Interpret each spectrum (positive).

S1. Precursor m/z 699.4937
**20-100%** 147.1168 [C11H15+] 571.4858 [C34H68O4P+] 572.4745 573.4886 [C37H65O4+] 574.4854 575.5099
**5-20%** 90.9771 127.0161 [C2H8O4P+] 163.1478 [C12H19+] 175.0384 [C10H7O3+] 201.1636 [C15H21+] 221.1125 259.2035 319.2657 382.0446 409.7192 443.2650 509.2649 570.4959 576.5059 577.5194 [C37H69O4+] 699.4922 [C39H72O8P+ (precursor)]
Call: [M+H]+ of C39H71O8P; a weak lead is CCCCCC=CCC=CCCCCCCCC(=O)OC(COC(=O)CCCCCCCC=CCCCCCC)COP(=O)(O)OCC or something close to it. Likely class: Glycerophospholipids. Confidence 0.68. Elutes at 10.6 min.
Structure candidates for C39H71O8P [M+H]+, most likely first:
  CCCCC=CCC=CCCCCCCCC(=O)OC(COC(=O)CCCCCCCC=CCCCCCCC)COP(=O)(O)OCC (0.10)
  CCC=CCC=CCC=CCCCCCCCC(=O)OC(COC(=O)CCCCCCCCCCCCCCC)COP(=O)(O)OCC (0.08)
  CCCCCC=CCC=CCCCCCCCC(=O)OC(COC(=O)CCCCCCCC=CCCCCCC)COP(=O)(O)OCC (0.07)
  CCCC=CCC=CCCCCCCCC(=O)OC(COC(=O)CCCCCCCC=CCCCCCCCC)COP(=O)(O)OCC (0.06)
  CCCCCC=CCCCCCCCC(=O)OCC(COP(=O)(O)OCC)OC(=O)CCCCCCCC=CCC=CCCCCCC (0.05)
  something else (0.64)

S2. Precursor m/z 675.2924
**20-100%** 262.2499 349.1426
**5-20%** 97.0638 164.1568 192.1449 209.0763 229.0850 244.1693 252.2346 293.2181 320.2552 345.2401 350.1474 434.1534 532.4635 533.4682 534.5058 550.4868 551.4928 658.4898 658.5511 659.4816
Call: Tentative composition C40H44NaO8+. This ion alone may not settle the call. Elutes at 10.5 min.

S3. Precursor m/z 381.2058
**20-100%** 313.1437 [C19H21O4+ (loss of C5H8)]
**5-20%** 257.0812 [C15H13O4+] 259.0945 271.0974 [C16H15O4+] 314.1468 381.2053 [C24H29O4+ (precursor)]
**0-5%** 101.0602 187.9023 203.0322 207.1033 216.0363 229.0912 245.0796 [C14H13O4+] 252.9562 254.0987 267.1222 272.1145 365.1466 375.2233 376.7375 379.2118 379.2527
Call: Tentative composition C24H29O4+. Confidence 0.57. Elutes at 10.5 min.
Structure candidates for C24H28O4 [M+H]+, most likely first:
  Ponfolin, C=CC(C)(C)Oc1c2c(c(C(C)(C)C=C)c3oc(=O)ccc13)OC(C)(C)C=C2 (0.13)
  Kinocoumarin, C=CC(C)(C)C1=Cc2c(c(C(C)(C)C=C)c3oc(=O)ccc3c2O)OC1(C)C (0.04)
  something else (0.83)

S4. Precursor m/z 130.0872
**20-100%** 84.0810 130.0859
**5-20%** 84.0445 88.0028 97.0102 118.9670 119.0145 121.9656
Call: Losses from the precursor: CH2O2 to 84.0810, C2H6O to 84.0445. Fragments with one fitting formula: 84.0810 C5H10N+, 84.0445 C4H6NO+. Formula: undetermined. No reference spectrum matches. Elutes at 10.6 min.

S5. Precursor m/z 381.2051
**20-100%** 313.1433 [C19H21O4+ (loss of C5H8)] 314.1477
**5-20%** 199.0760 [C13H11O2+] 215.0329 [C12H7O4+] 215.0723 229.0543 256.0691 257.0772 271.1004 379.1836 379.2057 379.2579
**0-5%** 145.0633 147.8649 203.0327 217.0458 228.0762 231.9728 253.1087 275.1112 297.1101 313.6612
Call: Ion C24H29O4+, likely [M+H]+ of C24H28O4; structure open. This scan alone may not settle the call. Confidence 0.72. Elutes at 10.5 min.

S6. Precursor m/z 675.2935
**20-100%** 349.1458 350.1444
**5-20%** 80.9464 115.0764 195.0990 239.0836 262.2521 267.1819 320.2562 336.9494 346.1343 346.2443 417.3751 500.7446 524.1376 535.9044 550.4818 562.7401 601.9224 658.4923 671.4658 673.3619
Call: Tentative composition C40H44NaO8+. This ion alone may not settle the call. Elutes at 10.4 min.

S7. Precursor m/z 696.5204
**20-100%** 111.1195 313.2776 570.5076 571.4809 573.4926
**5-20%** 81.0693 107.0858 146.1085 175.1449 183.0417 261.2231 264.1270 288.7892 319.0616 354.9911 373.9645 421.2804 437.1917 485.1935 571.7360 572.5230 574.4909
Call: Tentative composition C43H70NO6+. Elutes at 10.5 min.

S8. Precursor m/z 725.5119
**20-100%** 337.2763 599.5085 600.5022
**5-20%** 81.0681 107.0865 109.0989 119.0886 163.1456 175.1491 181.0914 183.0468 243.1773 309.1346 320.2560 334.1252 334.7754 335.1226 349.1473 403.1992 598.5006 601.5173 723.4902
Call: The ion is C41H74O8P+. Elutes at 10.5 min.

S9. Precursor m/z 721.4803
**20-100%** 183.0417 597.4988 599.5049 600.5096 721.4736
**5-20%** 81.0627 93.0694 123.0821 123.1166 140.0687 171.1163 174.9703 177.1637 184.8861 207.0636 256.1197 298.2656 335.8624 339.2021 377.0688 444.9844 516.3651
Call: Fragments with one fitting formula: 171.1163 C13H15+, 123.1166 C9H15+, 93.0694 C7H9+. Formula: undetermined. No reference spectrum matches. Elutes at 10.6 min.

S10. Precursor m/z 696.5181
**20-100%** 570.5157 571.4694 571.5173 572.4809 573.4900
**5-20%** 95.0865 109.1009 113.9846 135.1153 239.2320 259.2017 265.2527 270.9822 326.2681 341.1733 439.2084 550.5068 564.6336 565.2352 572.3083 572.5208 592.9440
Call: Fragments with one fitting formula: 109.1009 C8H13+. Formula: undetermined. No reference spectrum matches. Elutes at 10.4 min.

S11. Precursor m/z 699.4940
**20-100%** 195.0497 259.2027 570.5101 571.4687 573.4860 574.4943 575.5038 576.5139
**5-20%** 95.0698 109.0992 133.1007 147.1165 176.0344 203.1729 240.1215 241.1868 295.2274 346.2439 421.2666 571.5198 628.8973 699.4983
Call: Tentative composition C39H72O8P+. This scan alone may not settle the call. Elutes at 10.5 min.

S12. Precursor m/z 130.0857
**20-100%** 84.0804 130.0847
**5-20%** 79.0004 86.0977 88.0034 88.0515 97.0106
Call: Tentative composition C6H12NO2+. Elutes at 10.6 min.

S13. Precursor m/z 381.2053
**20-100%** 257.0823 313.1431 [C19H21O4+ (loss of C5H8)] 314.1541
**5-20%** 137.0611 245.0831 258.0836 260.0987 265.9766 271.0965 [C16H15O4+] 379.1737 379.2018 381.2007
**0-5%** 118.9246 131.0479 163.0741 213.0908 [C14H13O2+] 228.0820 242.0676 243.0950 259.0008 272.0963 361.0528
Call: Ion C24H29O4+, likely [M+H]+ of C24H28O4; structure open. Likely class: Coumarins and derivatives. This scan alone may not settle the call. Confidence 0.81. Elutes at 10.5 min.
Structure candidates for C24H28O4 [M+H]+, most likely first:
  Ponfolin, C=CC(C)(C)Oc1c2c(c(C(C)(C)C=C)c3oc(=O)ccc13)OC(C)(C)C=C2 (0.39)
  Clausarin, C=CC(C)(C)c1cc2c(O)c3c(c(C(C)(C)C=C)c2oc1=O)OC(C)(C)C=C3 (0.05)
  something else (0.56)

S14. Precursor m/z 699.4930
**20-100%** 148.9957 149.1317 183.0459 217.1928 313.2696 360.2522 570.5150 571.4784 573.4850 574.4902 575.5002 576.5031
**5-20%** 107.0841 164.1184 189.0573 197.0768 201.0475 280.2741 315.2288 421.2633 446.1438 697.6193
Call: The ion is C39H72O8P+. This scan alone may not settle the call. Elutes at 10.6 min.

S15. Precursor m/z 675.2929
**20-100%** 349.1406 [C20H22NaO4+] 350.1441 658.4886
**5-20%** 119.0840 137.1312 229.0878 262.2545 263.2550 299.0429 466.5643 532.4769 533.4838 639.1823 659.4847
**0-5%** 123.1174 [C9H15+] 174.8865 236.9232 267.0232 295.1611 296.2449 349.0949 364.9614
Call: Tentative composition C40H44NaO8+. This ion alone may not settle the call. Confidence 0.74. Elutes at 10.5 min.

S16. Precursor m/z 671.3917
**20-100%** 125.0575 345.2378 349.1433
**5-20%** 95.0883 161.0276 183.0982 243.1745 [C17H23O+] 262.2552 291.9910 306.0839 [C12H12N5O5+] 311.1465 [C12H19N6O4+] 346.2396 350.1456 385.1563 [C24H21N2O3+] 483.3125 532.4737 550.4787 610.8920 625.9858 627.9940 658.4842 669.3496
Call: Ion C38H51N6O5+, likely [M+H]+ of C38H50N6O5; structure open. This scan alone may not settle the call. Confidence 0.70. Elutes at 10.6 min.

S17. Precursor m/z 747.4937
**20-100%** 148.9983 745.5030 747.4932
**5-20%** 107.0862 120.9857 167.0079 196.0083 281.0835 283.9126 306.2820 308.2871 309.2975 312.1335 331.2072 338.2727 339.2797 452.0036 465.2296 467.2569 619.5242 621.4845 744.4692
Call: The ion is C41H73NaO8P+. This ion alone may not settle the call. Elutes at 10.5 min.

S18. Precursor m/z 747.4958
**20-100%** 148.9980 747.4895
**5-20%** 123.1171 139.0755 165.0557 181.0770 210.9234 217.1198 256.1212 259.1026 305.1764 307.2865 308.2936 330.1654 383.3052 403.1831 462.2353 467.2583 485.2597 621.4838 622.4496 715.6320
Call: The ion is C41H73NaO8P+. This ion alone may not settle the call. Elutes at 10.5 min.

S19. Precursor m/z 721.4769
**20-100%** 135.1168 [C10H15+] 148.9987 263.2336 599.5046 [C39H67O4+] 600.4991 721.4777 [C41H70O8P+ (precursor)]
**5-20%** 81.0679 95.0847 [C7H11+] 136.0723 159.1146 173.1299 268.1695 345.2394 367.1726 402.7457 536.4146 595.4661 596.4716 597.4883 [C39H65O4+] 661.7618 663.3979 719.3463
Call: Tentative composition C41H70O8P+. This scan alone may not settle the call. Confidence 0.72. Elutes at 10.7 min.

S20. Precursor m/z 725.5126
**20-100%** 95.0861 [C7H11+] 597.4955 599.5056 [C39H67O4+] 600.5059
**5-20%** 81.0698 [C6H9+] 109.1030 119.0779 121.1010 [C9H13+] 125.1364 127.0138 147.1211 163.1508 183.0412 [C5H12O5P+] 263.2405 337.2766 403.1942 523.4576 574.4878 602.5168 603.5320 [C39H71O4+] 722.4800 723.4922
Call: Ion C41H74O8P+, likely [M+H]+ of C41H73O8P; structure open. Likely class: Glycerophospholipids. Confidence 0.88. Elutes at 10.6 min.
Structure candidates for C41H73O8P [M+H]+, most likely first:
  CCCCCC=CCC=CCCCCCCCC(=O)OCC(COP(=O)(O)OCC)OC(=O)CCCCCCCC=CCC=CCCCCC (0.21)
  CCC=CCC=CCC=CCCCCCCCCCC(=O)OC(COC(=O)CCCCCCCC=CCCCCCC)COP(=O)(O)OCC (0.07)
  CCCCC=CCCCCCCCC(=O)OCC(COP(=O)(O)OCC)OC(=O)CCCCCCCCC=CCC=CCC=CCCCCC (0.03)
  something else (0.69)

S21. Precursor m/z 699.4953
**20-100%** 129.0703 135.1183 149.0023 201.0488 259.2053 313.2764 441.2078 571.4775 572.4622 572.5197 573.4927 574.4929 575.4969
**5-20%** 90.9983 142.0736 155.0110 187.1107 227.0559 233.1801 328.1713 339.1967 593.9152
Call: The ion is C39H72O8P+. This scan alone may not settle the call. Elutes at 10.6 min.

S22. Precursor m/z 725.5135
**20-100%** 597.4881 599.5052 [C39H67O4+] 600.5070 601.5032
**5-20%** 93.0669 95.0845 [C7H11+] 109.1019 [C8H13+] 113.0974 123.1170 [C9H15+] 147.1163 [C11H15+] 349.1379 403.1819 596.4668 722.4775 723.4910
**0-5%** 79.0536 [C6H7+] 83.0853 [C6H11+] 97.1004 [C7H13+] 183.0473 210.8657 255.1231 [C13H19O5+] 551.5009 [C35H67O4+]
Call: Ion C41H74O8P+, likely [M+H]+ of C41H73O8P; structure open. Likely class: Glycerophospholipids. Confidence 0.81. Elutes at 10.7 min.
Structure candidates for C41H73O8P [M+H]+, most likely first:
  CCCCCC=CCC=CCCCCCCCC(=O)OCC(COP(=O)(O)OCC)OC(=O)CCCCCCCC=CCC=CCCCCC (0.19)
  CCCC=CCC=CCCCCCCCC(=O)OCC(COP(=O)(O)OCC)OC(=O)CCCCCCCCCC=CCC=CCCCCC (0.13)
  CCCCC=CCC=CCCCCCCCC(=O)OCC(COP(=O)(O)OCC)OC(=O)CCCCCCCC=CCC=CCCCCCC (0.04)
  CCCCCC=CCC=CCC=CCC=CCCCC(=O)OC(COC(=O)CCCCCCCCCCCCCCC)COP(=O)(O)OCC (0.04)
  CCCCC=CCCCCCCCC(=O)OCC(COP(=O)(O)OCC)OC(=O)CCCCCCCCC=CCC=CCC=CCCCCC (0.04)
  something else (0.56)

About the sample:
Instrument: maXis 4G
Sample: method: maXis 4G LC-MS; run type: blank
Dataset: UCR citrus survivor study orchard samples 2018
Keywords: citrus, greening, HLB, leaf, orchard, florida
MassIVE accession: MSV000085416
